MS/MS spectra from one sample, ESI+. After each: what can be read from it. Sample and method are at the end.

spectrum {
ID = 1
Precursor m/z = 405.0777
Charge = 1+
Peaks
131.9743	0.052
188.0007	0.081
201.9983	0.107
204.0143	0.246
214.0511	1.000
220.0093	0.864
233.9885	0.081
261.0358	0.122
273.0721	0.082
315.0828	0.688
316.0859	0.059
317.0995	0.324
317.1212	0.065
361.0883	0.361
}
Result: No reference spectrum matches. No confident formula. Precursor loses CO2 to 361.0883, C8H13NO5 to 201.9983. Retention 1.1 min.

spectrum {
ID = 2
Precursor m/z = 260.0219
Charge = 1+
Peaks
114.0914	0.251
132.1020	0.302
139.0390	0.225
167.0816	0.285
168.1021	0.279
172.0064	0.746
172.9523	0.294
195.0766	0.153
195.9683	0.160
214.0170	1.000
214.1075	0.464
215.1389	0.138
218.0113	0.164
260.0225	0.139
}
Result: Ion formula probably C9H10NO6S+. Retention 1.1 min.

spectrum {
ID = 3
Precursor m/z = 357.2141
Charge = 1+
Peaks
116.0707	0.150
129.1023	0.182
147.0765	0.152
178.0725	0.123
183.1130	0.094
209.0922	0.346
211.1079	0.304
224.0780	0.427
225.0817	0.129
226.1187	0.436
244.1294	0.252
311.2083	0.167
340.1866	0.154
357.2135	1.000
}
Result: Ion formula probably C16H29N4O5+. A better scan would help confirm this. (p = 0.66). Retention 0.8 min.
Fragment ions: m/z 116.0707 C5H10NO2+; m/z 129.1023 C6H13N2O+; m/z 147.0765 C5H11N2O3+; m/z 183.1130 C9H15N2O2+; m/z 209.0922 C10H13N2O3+; m/z 211.1079 C10H15N2O3+; m/z 226.1187 C10H16N3O3+; m/z 244.1294 C10H18N3O4+; m/z 311.2083 C15H27N4O3+; m/z 340.1866 C16H26N3O5+; m/z 357.2135 precursor

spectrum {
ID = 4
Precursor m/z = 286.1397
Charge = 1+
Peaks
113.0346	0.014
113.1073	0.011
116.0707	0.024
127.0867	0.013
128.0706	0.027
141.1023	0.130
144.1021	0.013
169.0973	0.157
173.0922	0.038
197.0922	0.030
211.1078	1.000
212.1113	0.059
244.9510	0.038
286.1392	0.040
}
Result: Ion C12H20N3O5+, likely [M+H]+ of C12H19N3O5; structure open. (p = 0.76). Retention 1.0 min.
Fragment ions: m/z 141.1023 C7H13N2O+; m/z 169.0973 C8H13N2O2+; m/z 211.1078 C10H15N2O3+; m/z 286.1392 precursor

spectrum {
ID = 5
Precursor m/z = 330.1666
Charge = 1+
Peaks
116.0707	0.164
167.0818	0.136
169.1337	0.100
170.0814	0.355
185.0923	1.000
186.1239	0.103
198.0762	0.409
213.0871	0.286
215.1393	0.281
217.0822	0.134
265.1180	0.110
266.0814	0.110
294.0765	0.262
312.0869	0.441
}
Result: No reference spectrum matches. No confident formula. By mass alone: 170.0814 C8H12NO3+, 169.1337 C9H17N2O+, 167.0818 C8H11N2O2+, 116.0707 C5H10NO2+. Retention 0.6 min.

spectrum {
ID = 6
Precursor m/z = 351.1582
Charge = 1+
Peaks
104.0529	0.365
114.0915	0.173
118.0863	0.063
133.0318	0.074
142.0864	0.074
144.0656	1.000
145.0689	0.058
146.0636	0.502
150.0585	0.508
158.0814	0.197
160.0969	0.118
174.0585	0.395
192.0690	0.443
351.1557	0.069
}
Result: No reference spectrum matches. Tentative formulas, best first: C14H27N2O6S+ (score 0.48, explains 87%). By mass alone: 160.0969 C7H14NO3+, 158.0814 C7H12NO3+, 144.0656 C6H10NO3+, 142.0864 C7H12NO2+, 118.0863 C5H12NO2+, 114.0915 C6H12NO+. Retention 1.1 min.

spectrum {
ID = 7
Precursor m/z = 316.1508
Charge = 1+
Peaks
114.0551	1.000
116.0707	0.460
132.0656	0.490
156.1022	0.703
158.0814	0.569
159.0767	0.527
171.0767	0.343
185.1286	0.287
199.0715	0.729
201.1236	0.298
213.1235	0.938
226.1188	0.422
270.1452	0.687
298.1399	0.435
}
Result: Ion C13H22N3O6+, likely [M+H]+ of C13H21N3O6; structure open. (p = 0.84). Retention 0.7 min.
Fragment ions: m/z 114.0551 C5H8NO2+; m/z 116.0707 C5H10NO2+; m/z 132.0656 C5H10NO3+; m/z 156.1022 C8H14NO2+; m/z 158.0814 C7H12NO3+; m/z 159.0767 C6H11N2O3+; m/z 171.0767 C7H11N2O3+; m/z 185.1286 C9H17N2O2+; m/z 199.0715 C8H11N2O4+; m/z 201.1236 C9H17N2O3+; m/z 213.1235 C10H17N2O3+; m/z 226.1188 C10H16N3O3+; m/z 270.1452 C12H20N3O4+; m/z 298.1399 C13H20N3O5+

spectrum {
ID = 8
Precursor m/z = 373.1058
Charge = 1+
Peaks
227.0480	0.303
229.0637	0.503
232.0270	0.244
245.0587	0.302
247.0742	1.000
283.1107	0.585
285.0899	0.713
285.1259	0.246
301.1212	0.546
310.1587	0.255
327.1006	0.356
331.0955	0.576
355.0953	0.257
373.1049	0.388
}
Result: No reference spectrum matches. Tentative formulas, best first: C15H21N2O7S+ (score 0.51, explains 91%). Top candidate: [M+H]+ of C15H20N2O7S. If C15H21N2O7S+: main product ions: 355.0953 C15H19N2O6S+, 331.0955 C13H19N2O6S+, 327.1006 C14H19N2O5S+, 301.1212 C13H21N2O4S+, 285.0899 C12H17N2O4S+, 283.1107 C13H19N2O3S+, 247.0742 C9H15N2O4S+, 245.0587 C9H13N2O4S+, 232.0270 C8H10NO5S+, 229.0637 C9H13N2O3S+, 227.0480 C9H11N2O3S+. Precursor loses H2O to 355.0953, C2H2O to 331.0955, CH2O2 to 327.1006, C6H10O4 to 227.0480. Retention 1.1 min.

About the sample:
Source: Chitinophaga sp. YR627
Instrument: Q Exactive
Run details: extract: methanol-water (1:1); method: C18 reverse phase, positive mode, Q Exactive; medium: R2A; strain: Chitinophaga sp. YR627; material: culture supernatant
Study: Populus trees 153 microbial isolates
Repository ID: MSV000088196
